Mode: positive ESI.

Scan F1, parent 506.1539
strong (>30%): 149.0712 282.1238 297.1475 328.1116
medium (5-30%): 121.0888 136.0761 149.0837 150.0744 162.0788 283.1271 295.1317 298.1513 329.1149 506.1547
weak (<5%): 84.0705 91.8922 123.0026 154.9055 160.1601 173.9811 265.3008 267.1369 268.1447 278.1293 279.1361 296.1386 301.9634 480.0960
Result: By mass alone: 136.0761 C8H10NO+. Ranked ion formulas (unconfirmed): C24H25N3NaO8+, score 0.17. Retention 134 s.

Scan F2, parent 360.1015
strong (>30%): 149.0712 [C8H9N2O+ (piece *c1nc2ccc(OC)cc2[nH]1)] 360.1015 [C17H18N3O4S+ precursor]
medium (5-30%): 91.8903 91.8927 94.9890 150.0555 [C8H8NO2+] 150.0746 161.0707 [C9H9N2O+ (loss of C8H9NO3S)] 168.0661 [C8H10NO3+ (piece *c1ncc(C(=O)O)c(OC)c1C)] 180.0353 212.0375 [C9H10NO3S+ (piece *SCc1ncc(C(=O)O)c(OC)c1C)] 327.1219 [C17H17N3O4+•]
weak (<5%): 55.0446 84.0790 90.9767 100.0272 241.0276 [C9H9N2O4S+ (loss of C8H9N)] 262.7903
Result: Likely Omeprazole sulfide 5-carboxylic acid, COc1ccc2nc(SCc3ncc(C(=O)O)c(OC)c3C)[nH]c2c1 (C17H17N3O4S, [M+H]+). Estimated probability 0.90. Retention 159 s.
Possible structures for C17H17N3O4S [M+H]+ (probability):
- Omeprazole sulfide 5-carboxylic acid, COc1ccc2nc(SCc3ncc(C(=O)O)c(OC)c3C)[nH]c2c1, p=0.90
- something else, p=0.10

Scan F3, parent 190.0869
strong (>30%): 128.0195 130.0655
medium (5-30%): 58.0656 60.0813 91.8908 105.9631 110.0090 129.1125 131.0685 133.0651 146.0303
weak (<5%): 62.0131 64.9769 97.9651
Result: The ion is C11H12NO2+. Some main peaks are unassigned, so the spectrum may be mixed. Retention 210 s.

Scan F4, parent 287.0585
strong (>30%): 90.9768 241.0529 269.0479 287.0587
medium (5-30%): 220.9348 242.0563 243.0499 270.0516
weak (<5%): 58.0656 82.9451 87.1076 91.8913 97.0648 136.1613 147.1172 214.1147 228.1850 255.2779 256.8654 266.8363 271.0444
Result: Ion formula probably C15H12ClN2O2+. Some main peaks are unassigned, so the spectrum may be mixed. Retention 229 s.

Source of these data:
Species: Homo sapiens
Mass spectrometer: Q Exactive
Sample metadata: material: serum
Study: U19 T1000 Serum Untargeted Metabolomics
MassIVE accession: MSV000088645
